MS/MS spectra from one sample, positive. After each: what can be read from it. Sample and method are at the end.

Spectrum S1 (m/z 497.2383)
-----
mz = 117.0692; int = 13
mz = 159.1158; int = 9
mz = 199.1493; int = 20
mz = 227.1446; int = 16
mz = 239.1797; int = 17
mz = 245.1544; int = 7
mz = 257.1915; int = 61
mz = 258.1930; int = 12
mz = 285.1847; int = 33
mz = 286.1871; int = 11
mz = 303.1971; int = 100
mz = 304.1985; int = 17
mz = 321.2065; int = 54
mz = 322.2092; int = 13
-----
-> The ion is C25H37O10+. A better scan would help confirm this. Retention time: 200 s.

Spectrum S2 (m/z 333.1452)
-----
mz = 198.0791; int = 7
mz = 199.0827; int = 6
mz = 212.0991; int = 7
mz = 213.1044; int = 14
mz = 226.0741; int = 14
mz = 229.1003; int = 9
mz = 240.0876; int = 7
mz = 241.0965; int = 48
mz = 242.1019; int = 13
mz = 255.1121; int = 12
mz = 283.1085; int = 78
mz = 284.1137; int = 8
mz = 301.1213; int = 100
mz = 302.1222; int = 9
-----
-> Likely formula C17H20N2O5 ([M+H]+, ion C17H21N2O5+). Retention time: 200 s.

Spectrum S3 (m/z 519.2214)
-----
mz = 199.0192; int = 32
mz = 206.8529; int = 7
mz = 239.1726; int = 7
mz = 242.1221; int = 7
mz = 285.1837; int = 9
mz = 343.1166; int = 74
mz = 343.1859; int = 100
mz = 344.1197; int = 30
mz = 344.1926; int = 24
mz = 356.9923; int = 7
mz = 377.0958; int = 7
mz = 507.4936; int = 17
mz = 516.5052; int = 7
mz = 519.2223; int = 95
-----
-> Ion formula probably C25H36NaO10+. A better scan would help confirm this. Retention time: 200 s.

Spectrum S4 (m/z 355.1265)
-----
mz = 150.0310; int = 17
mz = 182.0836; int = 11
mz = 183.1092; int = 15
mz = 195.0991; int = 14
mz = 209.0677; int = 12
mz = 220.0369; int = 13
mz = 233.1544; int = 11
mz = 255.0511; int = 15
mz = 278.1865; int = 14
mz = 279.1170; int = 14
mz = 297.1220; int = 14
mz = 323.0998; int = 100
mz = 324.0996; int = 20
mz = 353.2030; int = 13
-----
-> Neutral losses: CH4O to 323.0998, C6H10O4 to 209.0677. No confident formula. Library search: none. Retention time: 200 s.

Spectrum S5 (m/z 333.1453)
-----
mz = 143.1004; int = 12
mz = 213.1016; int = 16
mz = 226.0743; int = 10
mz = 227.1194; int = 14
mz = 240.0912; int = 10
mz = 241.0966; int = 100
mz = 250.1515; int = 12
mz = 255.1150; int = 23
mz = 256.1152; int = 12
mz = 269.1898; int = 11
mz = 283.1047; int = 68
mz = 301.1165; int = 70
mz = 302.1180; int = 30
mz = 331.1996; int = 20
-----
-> The ion is C17H21N2O5+. A better scan would help confirm this. Retention time: 201 s.

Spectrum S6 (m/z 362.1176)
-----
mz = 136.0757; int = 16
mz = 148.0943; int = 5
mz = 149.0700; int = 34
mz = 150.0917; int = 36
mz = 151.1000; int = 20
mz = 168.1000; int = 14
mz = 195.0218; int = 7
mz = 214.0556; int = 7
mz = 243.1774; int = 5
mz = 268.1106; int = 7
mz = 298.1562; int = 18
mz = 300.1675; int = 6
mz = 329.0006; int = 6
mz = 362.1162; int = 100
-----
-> [M+H]+ of C17H19N3O4S; best candidate, uncertain: Omeprazole sulfone, COc1ccc2nc(S(=O)(=O)Cc3ncc(C)c(OC)c3C)[nH]c2c1. Estimated probability 0.56. Retention time: 202 s.
Peaks:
  136.0757 C8H10NO+
  149.0700 C8H9N2O+
  150.0917 C9H12NO+
  151.1000 C9H13NO+•
  214.0556 C12H10N2S+•
  362.1162 precursor
Ranked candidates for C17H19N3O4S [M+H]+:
  56% Omeprazole sulfone, COc1ccc2nc(S(=O)(=O)Cc3ncc(C)c(OC)c3C)[nH]c2c1
  4% 5-hydroxyomeprazole, COc1ccc2nc([S+]([O-])Cc3ncc(CO)c(OC)c3C)[nH]c2c1
  4% COc1ccc2nc([S+]([O-])Cc3c(C)c(OC)c(C)c[n+]3[O-])[nH]c2c1
  36% not listed

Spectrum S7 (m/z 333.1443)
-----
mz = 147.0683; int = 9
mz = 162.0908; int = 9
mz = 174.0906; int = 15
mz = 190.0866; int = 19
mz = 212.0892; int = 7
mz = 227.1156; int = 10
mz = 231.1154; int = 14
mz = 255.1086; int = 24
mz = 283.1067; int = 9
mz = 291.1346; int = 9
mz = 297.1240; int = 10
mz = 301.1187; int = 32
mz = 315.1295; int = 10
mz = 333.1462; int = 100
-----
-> Neutral losses: CH4O to 301.1187, 2 H2O to 297.1240. No confident formula. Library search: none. Retention time: 203 s.

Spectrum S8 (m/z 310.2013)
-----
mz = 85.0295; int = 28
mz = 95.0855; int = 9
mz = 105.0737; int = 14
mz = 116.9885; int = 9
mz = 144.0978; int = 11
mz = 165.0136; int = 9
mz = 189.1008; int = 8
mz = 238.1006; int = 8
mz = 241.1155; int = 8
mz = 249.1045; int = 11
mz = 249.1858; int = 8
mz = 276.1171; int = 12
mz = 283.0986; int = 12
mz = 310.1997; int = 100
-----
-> Ion formula probably C17H28NO4+. Retention time: 203 s.

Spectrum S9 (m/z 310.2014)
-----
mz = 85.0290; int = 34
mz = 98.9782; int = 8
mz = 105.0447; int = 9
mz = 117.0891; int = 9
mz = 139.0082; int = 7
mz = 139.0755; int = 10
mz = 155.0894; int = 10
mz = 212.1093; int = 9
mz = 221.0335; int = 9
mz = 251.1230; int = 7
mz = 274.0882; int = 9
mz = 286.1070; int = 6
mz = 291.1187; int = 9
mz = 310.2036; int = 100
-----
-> Fragments with one fitting formula: 139.0755 C8H11O2+, 105.0447 C6H5N2+. No confident formula. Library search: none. Retention time: 204 s.

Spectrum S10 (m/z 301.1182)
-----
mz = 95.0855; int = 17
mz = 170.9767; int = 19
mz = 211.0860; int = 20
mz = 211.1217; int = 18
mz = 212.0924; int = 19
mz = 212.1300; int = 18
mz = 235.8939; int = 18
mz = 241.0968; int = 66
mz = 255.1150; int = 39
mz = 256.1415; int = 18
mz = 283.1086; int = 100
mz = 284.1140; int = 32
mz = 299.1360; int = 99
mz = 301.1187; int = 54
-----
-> Likely formula C16H16N2O4 ([M+H]+, ion C16H17N2O4+). Retention time: 206 s.

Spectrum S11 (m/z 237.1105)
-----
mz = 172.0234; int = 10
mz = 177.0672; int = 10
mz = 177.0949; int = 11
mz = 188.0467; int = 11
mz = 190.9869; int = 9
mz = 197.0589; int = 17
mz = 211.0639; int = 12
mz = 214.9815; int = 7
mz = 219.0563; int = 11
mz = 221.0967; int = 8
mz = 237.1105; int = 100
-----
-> Ion formula probably C11H18NaO4+. A better scan would help confirm this. Retention time: 206 s.

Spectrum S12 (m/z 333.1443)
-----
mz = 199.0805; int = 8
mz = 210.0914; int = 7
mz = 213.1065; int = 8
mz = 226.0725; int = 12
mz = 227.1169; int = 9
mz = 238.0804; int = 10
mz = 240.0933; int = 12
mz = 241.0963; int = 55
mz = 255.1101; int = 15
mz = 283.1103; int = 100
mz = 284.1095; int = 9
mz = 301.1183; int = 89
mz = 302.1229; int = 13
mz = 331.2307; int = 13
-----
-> Likely formula C17H20N2O5 ([M+H]+, ion C17H21N2O5+). A better scan would help confirm this. Estimated probability 0.90. Retention time: 207 s.
Peaks:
  210.0914 C14H12NO+
  226.0725 C13H10N2O2+•
  227.1169 C14H15N2O+
  241.0963 C14H13N2O2+ (loss of C3H8O3)
  255.1101 C12H17NO5+•
  301.1183 C16H17N2O4+ (loss of CH4O)

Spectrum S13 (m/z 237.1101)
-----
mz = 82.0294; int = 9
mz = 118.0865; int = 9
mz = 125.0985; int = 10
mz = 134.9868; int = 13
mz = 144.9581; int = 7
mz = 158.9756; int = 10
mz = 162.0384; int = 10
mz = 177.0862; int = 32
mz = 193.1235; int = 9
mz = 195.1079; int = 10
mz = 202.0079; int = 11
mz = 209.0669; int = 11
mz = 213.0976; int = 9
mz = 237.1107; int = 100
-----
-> Ion formula probably C11H18NaO4+. A better scan would help confirm this. Retention time: 207 s.

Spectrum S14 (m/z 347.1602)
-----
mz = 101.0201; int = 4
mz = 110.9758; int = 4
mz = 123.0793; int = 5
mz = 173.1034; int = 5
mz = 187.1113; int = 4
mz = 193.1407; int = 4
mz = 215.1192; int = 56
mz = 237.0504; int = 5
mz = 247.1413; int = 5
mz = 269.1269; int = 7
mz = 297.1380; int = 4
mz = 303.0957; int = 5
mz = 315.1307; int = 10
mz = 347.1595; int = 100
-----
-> Ion formula probably C18H23N2O5+. A better scan would help confirm this. Retention time: 212 s.

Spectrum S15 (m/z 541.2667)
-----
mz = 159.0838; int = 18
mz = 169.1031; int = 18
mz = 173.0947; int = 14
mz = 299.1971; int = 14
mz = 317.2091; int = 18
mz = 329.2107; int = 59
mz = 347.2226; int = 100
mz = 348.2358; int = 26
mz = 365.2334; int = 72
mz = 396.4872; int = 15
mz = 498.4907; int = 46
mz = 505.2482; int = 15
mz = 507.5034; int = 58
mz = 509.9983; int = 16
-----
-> Ion formula probably C27H41O11+. A better scan would help confirm this. Retention time: 216 s.

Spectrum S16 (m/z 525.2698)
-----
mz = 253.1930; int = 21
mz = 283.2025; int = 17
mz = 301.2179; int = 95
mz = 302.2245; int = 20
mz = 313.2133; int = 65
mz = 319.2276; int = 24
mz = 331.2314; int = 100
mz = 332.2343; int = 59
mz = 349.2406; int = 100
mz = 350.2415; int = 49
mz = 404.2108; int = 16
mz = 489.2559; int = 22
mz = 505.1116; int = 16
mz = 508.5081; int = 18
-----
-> The ion is C27H41O10+. A better scan would help confirm this. Retention time: 220 s.

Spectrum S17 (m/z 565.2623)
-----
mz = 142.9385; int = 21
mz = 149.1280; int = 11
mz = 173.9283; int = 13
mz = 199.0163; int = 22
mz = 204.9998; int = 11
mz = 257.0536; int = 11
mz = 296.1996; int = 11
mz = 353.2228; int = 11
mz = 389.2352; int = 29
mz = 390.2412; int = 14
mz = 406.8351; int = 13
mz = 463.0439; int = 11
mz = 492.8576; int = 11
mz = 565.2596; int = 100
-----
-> Ion formula probably C27H42NaO11+. A better scan would help confirm this. Retention time: 220 s.

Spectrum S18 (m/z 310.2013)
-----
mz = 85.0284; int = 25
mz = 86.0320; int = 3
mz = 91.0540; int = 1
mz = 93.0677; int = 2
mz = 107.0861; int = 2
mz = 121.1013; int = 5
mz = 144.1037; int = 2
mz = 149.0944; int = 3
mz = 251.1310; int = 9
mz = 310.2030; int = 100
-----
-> Fragments with one fitting formula: 121.1013 C9H13+, 91.0540 C7H7+, 85.0284 C4H5O2+. No confident formula. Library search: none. Retention time: 223 s.

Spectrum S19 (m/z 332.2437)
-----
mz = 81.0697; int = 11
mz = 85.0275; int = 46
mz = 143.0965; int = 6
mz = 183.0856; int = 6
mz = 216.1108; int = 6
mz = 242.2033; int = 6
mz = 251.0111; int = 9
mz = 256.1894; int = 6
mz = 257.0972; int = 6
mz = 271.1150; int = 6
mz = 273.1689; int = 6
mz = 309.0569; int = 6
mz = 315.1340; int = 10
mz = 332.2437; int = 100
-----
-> Ion formula probably C17H34NO5+. Retention time: 225 s.

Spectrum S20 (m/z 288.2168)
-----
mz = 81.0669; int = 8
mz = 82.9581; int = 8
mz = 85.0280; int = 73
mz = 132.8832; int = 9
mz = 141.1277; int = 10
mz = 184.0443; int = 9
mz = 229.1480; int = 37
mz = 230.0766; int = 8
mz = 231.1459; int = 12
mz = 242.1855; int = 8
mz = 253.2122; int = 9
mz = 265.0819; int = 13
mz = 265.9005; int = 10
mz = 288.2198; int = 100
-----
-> Fragments with one fitting formula: 141.1277 C9H17O+, 85.0280 C4H5O2+. No confident formula. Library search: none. Retention time: 226 s.

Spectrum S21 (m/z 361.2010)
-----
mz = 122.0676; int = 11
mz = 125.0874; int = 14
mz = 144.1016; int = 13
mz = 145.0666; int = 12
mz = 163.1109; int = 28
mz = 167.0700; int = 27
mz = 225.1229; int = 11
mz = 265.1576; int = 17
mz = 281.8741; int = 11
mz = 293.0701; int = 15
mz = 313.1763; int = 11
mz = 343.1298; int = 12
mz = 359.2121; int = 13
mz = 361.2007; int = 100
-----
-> The ion is C21H29O5+. Retention time: 227 s.

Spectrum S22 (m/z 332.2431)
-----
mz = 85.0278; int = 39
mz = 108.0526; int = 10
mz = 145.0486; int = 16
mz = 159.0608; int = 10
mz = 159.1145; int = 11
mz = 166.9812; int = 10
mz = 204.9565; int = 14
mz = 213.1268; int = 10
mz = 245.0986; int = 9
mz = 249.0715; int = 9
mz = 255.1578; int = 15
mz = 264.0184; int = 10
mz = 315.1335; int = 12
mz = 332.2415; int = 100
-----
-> Ion formula probably C17H34NO5+. Retention time: 230 s.

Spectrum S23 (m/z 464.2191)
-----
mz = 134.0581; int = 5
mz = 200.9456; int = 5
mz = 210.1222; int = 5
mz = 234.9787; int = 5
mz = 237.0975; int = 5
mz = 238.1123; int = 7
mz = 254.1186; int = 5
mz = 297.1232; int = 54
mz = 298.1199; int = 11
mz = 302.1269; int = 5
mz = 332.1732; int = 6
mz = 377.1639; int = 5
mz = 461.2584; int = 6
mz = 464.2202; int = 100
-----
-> Ion formula probably C26H30N3O5+. A better scan would help confirm this. Estimated probability 0.78. Retention time: 231 s.
Peaks:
  297.1232 C17H17N2O3+
  298.1199 C18H18O4+•
  302.1269 C16H18N2O4+•
  332.1732 C18H24N2O4+•
  464.2202 precursor

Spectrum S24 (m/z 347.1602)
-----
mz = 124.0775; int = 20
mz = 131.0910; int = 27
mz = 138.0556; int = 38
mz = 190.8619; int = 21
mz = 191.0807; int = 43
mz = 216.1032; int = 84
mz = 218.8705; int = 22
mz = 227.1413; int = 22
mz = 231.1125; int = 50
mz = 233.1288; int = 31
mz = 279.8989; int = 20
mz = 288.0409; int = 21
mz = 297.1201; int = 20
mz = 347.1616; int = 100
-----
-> The ion is C18H23N2O5+. A better scan would help confirm this. Retention time: 234 s.

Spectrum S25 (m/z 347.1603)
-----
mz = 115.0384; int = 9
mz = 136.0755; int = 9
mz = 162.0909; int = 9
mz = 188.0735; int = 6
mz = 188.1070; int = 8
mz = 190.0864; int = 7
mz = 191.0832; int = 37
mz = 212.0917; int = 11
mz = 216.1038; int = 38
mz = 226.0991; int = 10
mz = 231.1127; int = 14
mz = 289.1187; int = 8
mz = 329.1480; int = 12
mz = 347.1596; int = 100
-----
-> Ion formula probably C18H23N2O5+. A better scan would help confirm this. Retention time: 234 s.

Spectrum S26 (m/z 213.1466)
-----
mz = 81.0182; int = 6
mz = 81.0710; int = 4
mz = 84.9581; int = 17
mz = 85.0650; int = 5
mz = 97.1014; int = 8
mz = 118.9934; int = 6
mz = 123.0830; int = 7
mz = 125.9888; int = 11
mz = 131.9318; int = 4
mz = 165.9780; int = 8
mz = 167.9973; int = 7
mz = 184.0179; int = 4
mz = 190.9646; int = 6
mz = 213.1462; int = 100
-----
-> No confident formula. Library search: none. Retention time: 239 s.

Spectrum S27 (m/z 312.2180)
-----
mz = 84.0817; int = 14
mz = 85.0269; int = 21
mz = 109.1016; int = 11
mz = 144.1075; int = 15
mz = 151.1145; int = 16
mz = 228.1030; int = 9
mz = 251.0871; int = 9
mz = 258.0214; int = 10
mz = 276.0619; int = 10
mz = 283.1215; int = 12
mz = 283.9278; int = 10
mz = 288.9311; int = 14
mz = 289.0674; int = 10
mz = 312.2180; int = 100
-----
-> Ion formula probably C17H30NO4+. A better scan would help confirm this. Retention time: 241 s.

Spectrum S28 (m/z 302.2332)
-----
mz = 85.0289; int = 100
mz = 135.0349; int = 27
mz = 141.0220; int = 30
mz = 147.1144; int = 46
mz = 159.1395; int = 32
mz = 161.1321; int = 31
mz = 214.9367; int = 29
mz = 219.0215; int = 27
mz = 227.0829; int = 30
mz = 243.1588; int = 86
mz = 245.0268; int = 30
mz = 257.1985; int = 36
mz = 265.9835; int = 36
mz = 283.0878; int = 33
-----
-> Neutral losses: C3H9N to 243.1588. Fragments with one fitting formula: 85.0289 C4H5O2+. No confident formula. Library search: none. Retention time: 247 s.

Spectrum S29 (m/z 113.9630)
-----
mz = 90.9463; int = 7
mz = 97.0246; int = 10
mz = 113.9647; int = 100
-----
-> Reads as inorganic or metal-containing ion. A better scan would help confirm this. Estimated probability 0.73. Retention time: 247 s.

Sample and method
Organism or sample type: Homo sapiens
Acquired on: maXis 4G
Preparation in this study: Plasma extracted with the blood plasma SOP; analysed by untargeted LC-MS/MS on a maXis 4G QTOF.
Material: blood plasma
Clinical group: liver cirrhosis
Title: Nobel twin study blood plasma
Repository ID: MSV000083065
